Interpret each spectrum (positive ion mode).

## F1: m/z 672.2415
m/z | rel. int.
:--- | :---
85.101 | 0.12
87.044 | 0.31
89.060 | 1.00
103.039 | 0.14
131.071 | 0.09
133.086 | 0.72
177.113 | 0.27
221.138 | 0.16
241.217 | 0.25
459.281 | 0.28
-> Low-mass fragments fit 133.086 C6H13O3+, 131.071 C6H11O3+, 103.039 C4H7O3+, 89.060 C4H9O2+, 87.044 C4H7O2+, 85.101 C6H13+. Often a marker: 133.086 (polyethylene glycol unit), 89.060 (polyethylene glycol unit); isomers are possible. RT 1.3 min. Collision energy 35.

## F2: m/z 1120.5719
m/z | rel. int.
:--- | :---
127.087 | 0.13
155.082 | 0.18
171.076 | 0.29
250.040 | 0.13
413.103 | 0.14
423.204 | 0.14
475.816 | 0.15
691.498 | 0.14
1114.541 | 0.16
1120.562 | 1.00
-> Low-mass fragments fit 171.076 C7H11N2O3+, 155.082 C7H11N2O2+, 127.087 C6H11N2O+. RT 1.5 min. Collision energy 35.

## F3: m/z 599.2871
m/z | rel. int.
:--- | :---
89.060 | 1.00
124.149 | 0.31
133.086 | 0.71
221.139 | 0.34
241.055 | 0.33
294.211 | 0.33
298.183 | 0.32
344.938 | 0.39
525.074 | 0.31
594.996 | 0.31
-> Low-mass fragments fit 133.086 C6H13O3+, 89.060 C4H9O2+. Often a marker: 133.086 (polyethylene glycol unit), 89.060 (polyethylene glycol unit); isomers are possible. RT 1.2 min. Collision energy 35.

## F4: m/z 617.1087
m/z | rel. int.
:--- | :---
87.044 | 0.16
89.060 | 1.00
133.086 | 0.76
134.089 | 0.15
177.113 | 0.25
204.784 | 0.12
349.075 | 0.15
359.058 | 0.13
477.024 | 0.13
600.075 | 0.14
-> Low-mass fragments fit 133.086 C6H13O3+, 89.060 C4H9O2+, 87.044 C4H7O2+. Often a marker: 133.086 (polyethylene glycol unit), 89.060 (polyethylene glycol unit); isomers are possible. Candidate ion formulas, none certain: C21H26N2NaO18+ (score 0.10, explains 68%). RT 1.2 min. Collision energy 35.

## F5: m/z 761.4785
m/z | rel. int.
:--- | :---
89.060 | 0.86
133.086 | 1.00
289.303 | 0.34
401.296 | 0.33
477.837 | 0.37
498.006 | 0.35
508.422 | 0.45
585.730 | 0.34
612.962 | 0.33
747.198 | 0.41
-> Low-mass fragments fit 133.086 C6H13O3+, 89.060 C4H9O2+. Often a marker: 133.086 (polyethylene glycol unit), 89.060 (polyethylene glycol unit); isomers are possible. RT 1.4 min. Collision energy 35.

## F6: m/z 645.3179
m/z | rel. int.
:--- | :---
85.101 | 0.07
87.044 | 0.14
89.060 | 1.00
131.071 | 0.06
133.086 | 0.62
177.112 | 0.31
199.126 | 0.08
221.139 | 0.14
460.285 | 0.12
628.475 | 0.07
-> Low-mass fragments fit 133.086 C6H13O3+, 131.071 C6H11O3+, 89.060 C4H9O2+, 87.044 C4H7O2+, 85.101 C6H13+. Often a marker: 133.086 (polyethylene glycol unit), 89.060 (polyethylene glycol unit); isomers are possible. RT 1.1 min. Collision energy 35.

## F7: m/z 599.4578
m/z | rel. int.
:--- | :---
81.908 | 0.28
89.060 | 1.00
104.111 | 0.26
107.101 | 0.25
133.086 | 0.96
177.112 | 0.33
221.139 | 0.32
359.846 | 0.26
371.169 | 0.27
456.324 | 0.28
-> Ion formula probably C40H59N2O2+. The call may need more than this one scan. Much of the strong signal is not assigned to this ion. The spectrum may be mixed. RT 0.8 min. Collision energy 35.

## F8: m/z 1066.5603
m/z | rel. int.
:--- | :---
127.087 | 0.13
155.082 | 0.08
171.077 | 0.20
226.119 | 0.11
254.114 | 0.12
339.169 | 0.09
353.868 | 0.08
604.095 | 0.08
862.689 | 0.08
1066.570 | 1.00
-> Low-mass fragments fit 171.077 C7H11N2O3+, 155.082 C7H11N2O2+, 127.087 C6H11N2O+. RT 1.6 min. Collision energy 35.

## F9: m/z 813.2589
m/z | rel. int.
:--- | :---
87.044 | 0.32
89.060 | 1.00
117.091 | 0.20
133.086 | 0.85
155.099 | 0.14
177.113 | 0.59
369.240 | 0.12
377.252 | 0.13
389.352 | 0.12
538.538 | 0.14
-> Low-mass fragments fit 133.086 C6H13O3+, 117.091 C6H13O2+, 89.060 C4H9O2+, 87.044 C4H7O2+. Often a marker: 133.086 (polyethylene glycol unit), 89.060 (polyethylene glycol unit); isomers are possible. The spectrum may be mixed. RT 1.3 min. Collision energy 35.

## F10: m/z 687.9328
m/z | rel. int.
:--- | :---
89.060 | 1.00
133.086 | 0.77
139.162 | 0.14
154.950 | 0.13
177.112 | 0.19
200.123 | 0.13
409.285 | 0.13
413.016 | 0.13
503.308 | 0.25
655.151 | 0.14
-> Low-mass fragments fit 133.086 C6H13O3+, 89.060 C4H9O2+. Often a marker: 133.086 (polyethylene glycol unit), 89.060 (polyethylene glycol unit); isomers are possible. The spectrum may be mixed. RT 0.7 min. Collision energy 35.

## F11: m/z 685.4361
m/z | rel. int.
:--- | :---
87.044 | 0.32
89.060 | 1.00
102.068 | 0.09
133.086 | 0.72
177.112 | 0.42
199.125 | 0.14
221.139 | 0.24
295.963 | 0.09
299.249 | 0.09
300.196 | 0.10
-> Ion formula probably C42H63NaO4P+. Another ion of the same compound would help confirm this. The spectrum may be mixed. RT 1.4 min. Collision energy 35.

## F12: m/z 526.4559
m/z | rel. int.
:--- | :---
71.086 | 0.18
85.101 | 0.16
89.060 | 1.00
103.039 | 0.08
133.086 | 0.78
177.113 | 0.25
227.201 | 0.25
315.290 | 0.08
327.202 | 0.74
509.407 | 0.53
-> Low-mass fragments fit 133.086 C6H13O3+, 103.039 C4H7O3+, 89.060 C4H9O2+, 85.101 C6H13+, 71.086 C5H11+. Often a marker: 133.086 (polyethylene glycol unit), 89.060 (polyethylene glycol unit); isomers are possible. RT 1.2 min. Collision energy 35.

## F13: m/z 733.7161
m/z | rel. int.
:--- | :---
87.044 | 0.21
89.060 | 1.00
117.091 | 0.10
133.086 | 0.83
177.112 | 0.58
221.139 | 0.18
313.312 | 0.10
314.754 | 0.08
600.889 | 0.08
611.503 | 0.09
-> Low-mass fragments fit 133.086 C6H13O3+, 117.091 C6H13O2+, 89.060 C4H9O2+, 87.044 C4H7O2+. Often a marker: 133.086 (polyethylene glycol unit), 89.060 (polyethylene glycol unit); isomers are possible. RT 1.2 min. Collision energy 35.

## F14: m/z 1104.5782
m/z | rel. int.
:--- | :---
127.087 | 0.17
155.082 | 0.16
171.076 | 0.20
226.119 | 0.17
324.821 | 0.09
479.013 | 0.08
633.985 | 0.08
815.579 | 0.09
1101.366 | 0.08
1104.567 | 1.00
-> Low-mass fragments fit 171.076 C7H11N2O3+, 155.082 C7H11N2O2+, 127.087 C6H11N2O+. The spectrum may be mixed. RT 1.5 min. Collision energy 35.

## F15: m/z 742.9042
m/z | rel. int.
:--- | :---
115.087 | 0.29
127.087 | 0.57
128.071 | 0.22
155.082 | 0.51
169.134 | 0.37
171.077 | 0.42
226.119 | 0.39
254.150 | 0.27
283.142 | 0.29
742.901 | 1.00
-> Low-mass fragments fit 171.077 C7H11N2O3+, 169.134 C9H17N2O+, 155.082 C7H11N2O2+, 128.071 C6H10NO2+, 127.087 C6H11N2O+, 115.087 C5H11N2O+. RT 1.6 min. Collision energy 35.

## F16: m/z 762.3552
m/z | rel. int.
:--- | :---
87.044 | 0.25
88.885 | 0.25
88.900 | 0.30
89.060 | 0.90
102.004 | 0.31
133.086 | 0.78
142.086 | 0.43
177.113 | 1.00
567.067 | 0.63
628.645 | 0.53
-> Ion formula probably C35H56NO17+. (p = 0.50). RT 1.0 min. Collision energy 35.
Assigned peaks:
  177.113 C8H17O4+
  133.086 C6H13O3+
  89.060 C4H9O2+
  87.044 C4H7O2+

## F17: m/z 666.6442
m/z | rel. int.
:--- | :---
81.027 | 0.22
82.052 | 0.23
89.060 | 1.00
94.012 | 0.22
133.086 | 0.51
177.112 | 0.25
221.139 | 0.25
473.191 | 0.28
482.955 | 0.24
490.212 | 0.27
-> Low-mass fragments fit 133.086 C6H13O3+, 89.060 C4H9O2+. Often a marker: 133.086 (polyethylene glycol unit), 89.060 (polyethylene glycol unit); isomers are possible. RT 0.7 min. Collision energy 35.

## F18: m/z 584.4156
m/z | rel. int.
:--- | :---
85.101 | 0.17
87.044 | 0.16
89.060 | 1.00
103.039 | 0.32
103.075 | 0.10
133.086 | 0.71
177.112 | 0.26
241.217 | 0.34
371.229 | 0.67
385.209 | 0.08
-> Low-mass fragments fit 133.086 C6H13O3+, 103.075 C5H11O2+, 103.039 C4H7O3+, 89.060 C4H9O2+, 87.044 C4H7O2+, 85.101 C6H13+. Often a marker: 133.086 (polyethylene glycol unit), 89.060 (polyethylene glycol unit); isomers are possible. Candidate ion formulas, none certain: C32H58NO8+ (score 0.25, explains 81%). The spectrum may be mixed. RT 0.9 min. Collision energy 35.

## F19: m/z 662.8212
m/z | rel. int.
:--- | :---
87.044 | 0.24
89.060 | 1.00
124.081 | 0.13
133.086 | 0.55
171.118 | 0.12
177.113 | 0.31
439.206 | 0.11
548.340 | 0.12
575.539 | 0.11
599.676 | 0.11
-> Low-mass fragments fit 133.086 C6H13O3+, 89.060 C4H9O2+, 87.044 C4H7O2+. Often a marker: 133.086 (polyethylene glycol unit), 89.060 (polyethylene glycol unit); isomers are possible. RT 1.3 min. Collision energy 35.

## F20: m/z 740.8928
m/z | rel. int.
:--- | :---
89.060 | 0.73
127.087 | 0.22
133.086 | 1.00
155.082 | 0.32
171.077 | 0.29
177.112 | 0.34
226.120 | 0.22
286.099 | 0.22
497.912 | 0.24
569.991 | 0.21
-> Low-mass fragments fit 171.077 C7H11N2O3+, 155.082 C7H11N2O2+, 133.086 C6H13O3+, 127.087 C6H11N2O+, 89.060 C4H9O2+. Often a marker: 133.086 (polyethylene glycol unit), 89.060 (polyethylene glycol unit); isomers are possible. RT 1.6 min. Collision energy 35.

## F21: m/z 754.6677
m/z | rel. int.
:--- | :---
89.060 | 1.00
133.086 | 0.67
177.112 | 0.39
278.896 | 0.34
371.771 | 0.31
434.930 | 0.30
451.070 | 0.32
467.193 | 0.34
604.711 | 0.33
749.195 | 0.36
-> Low-mass fragments fit 133.086 C6H13O3+, 89.060 C4H9O2+. Often a marker: 133.086 (polyethylene glycol unit), 89.060 (polyethylene glycol unit); isomers are possible. RT 1.3 min. Collision energy 35.

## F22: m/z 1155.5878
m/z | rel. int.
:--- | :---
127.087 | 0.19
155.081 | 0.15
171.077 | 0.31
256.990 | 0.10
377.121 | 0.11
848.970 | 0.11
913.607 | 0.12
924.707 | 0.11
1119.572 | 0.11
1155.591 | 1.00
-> Low-mass fragments fit 171.077 C7H11N2O3+, 155.081 C7H11N2O2+, 127.087 C6H11N2O+. RT 1.5 min. Collision energy 35.

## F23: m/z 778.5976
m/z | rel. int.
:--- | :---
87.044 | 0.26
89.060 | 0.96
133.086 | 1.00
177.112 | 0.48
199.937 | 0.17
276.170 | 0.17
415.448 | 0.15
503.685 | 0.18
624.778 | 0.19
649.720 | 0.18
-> Ion formula probably C42H85NO9P+. (p = 0.56). RT 1.3 min. Collision energy 35.
Assigned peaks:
  87.044 C4H7O2+

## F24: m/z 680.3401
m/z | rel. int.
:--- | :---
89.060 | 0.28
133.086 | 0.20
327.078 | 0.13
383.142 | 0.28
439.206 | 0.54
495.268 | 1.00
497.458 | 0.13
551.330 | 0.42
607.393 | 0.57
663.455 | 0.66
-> Low-mass fragments fit 133.086 C6H13O3+, 89.060 C4H9O2+. Often a marker: 133.086 (polyethylene glycol unit), 89.060 (polyethylene glycol unit); isomers are possible. RT 0.8 min. Collision energy 35.

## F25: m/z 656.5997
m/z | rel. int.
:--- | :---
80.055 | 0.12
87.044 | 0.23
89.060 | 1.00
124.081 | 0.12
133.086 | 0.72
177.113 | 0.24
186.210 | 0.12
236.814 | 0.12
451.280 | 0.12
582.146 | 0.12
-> Low-mass fragments fit 133.086 C6H13O3+, 89.060 C4H9O2+, 87.044 C4H7O2+. Often a marker: 133.086 (polyethylene glycol unit), 89.060 (polyethylene glycol unit); isomers are possible. RT 1.3 min. Collision energy 35.

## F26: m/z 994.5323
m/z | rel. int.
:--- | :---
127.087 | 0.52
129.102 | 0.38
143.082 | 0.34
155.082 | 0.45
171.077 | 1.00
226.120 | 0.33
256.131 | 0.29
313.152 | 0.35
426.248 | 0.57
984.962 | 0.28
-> Low-mass fragments fit 171.077 C7H11N2O3+, 155.082 C7H11N2O2+, 143.082 C6H11N2O2+, 129.102 C6H13N2O+, 127.087 C6H11N2O+. RT 1.6 min. Collision energy 35.

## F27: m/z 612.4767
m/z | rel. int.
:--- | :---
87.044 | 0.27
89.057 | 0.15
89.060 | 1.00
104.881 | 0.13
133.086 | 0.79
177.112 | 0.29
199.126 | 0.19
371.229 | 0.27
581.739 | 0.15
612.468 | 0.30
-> Low-mass fragments fit 133.086 C6H13O3+, 89.060 C4H9O2+, 87.044 C4H7O2+. Often a marker: 133.086 (polyethylene glycol unit), 89.060 (polyethylene glycol unit); isomers are possible. RT 0.8 min. Collision energy 35.

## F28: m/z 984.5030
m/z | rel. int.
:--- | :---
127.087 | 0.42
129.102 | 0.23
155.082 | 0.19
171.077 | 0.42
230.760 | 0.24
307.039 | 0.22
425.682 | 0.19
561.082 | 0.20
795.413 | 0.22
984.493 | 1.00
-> Low-mass fragments fit 171.077 C7H11N2O3+, 155.082 C7H11N2O2+, 129.102 C6H13N2O+, 127.087 C6H11N2O+. RT 1.5 min. Collision energy 35.

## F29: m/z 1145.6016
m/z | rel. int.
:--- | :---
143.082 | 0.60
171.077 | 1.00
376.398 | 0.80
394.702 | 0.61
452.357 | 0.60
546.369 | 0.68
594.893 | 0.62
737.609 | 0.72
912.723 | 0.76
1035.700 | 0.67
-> Tentatively efrotomycin, CC=CC=CC1OC(O)(C(CC)C(=O)NCC=CC=C(C)C(OC)C(C)C2OC(C=CC=CC=C(C)C(=O)c3c(O)ccn(C)c3=O)C(O)C2O)C(O)C(OC2OC(C)C(OC3OC(C)C(OC)C(O)C3OC)C(OC)C2O)C1(C)C or a related isomer (C59H88N2O20, [M+H]+). RT 1.5 min. Collision energy 35.

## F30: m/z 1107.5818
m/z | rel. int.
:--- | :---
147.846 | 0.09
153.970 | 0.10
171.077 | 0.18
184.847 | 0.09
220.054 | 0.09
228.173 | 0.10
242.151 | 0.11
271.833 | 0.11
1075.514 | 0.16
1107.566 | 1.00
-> Ion formula probably C48H92NaO26+. Another ion of the same compound would help confirm this. RT 1.5 min. Collision energy 35.

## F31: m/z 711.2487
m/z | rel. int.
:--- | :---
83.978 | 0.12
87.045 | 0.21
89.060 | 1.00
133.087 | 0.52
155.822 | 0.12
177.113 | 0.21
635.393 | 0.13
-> Low-mass fragments fit 89.060 C4H9O2+, 87.045 C4H7O2+. Often a marker: 89.060 (polyethylene glycol unit); isomers are possible. RT 0.8 min. Collision energy 35.

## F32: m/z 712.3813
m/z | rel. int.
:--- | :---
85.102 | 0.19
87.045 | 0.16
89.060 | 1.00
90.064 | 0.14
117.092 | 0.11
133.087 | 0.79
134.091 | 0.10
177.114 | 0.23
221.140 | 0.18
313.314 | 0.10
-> Low-mass fragments fit 117.092 C6H13O2+, 89.060 C4H9O2+, 87.045 C4H7O2+, 85.102 C6H13+. Often a marker: 89.060 (polyethylene glycol unit); isomers are possible. RT 1.2 min. Collision energy 35.

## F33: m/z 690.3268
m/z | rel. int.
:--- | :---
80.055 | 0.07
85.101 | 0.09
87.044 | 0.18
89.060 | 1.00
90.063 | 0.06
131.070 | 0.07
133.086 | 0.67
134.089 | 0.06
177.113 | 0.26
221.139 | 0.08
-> Low-mass fragments fit 133.086 C6H13O3+, 131.070 C6H11O3+, 89.060 C4H9O2+, 87.044 C4H7O2+, 85.101 C6H13+. Often a marker: 133.086 (polyethylene glycol unit), 89.060 (polyethylene glycol unit); isomers are possible. Candidate ion formulas, none certain: C37H49NNaO10+ (score 0.12, explains 66%). RT 1.4 min. Collision energy 35.

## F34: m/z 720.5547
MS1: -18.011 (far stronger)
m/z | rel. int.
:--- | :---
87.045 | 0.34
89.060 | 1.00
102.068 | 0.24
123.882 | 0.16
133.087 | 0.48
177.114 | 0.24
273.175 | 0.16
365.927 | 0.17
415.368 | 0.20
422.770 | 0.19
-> Low-mass fragments fit 89.060 C4H9O2+, 87.045 C4H7O2+. Often a marker: 89.060 (polyethylene glycol unit); isomers are possible. RT 1.3 min. Collision energy 35.

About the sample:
Sample origin: Homo sapiens
Instrument: Obitrap ID-X Tribrid
This injection: decomposition stage: Fresh; material: tibial bone; clinical group: deceased body donor; time: 2-10 days (fresh, pre-placement); method: reversed-phase C18, positive ESI, lipidomics
Study: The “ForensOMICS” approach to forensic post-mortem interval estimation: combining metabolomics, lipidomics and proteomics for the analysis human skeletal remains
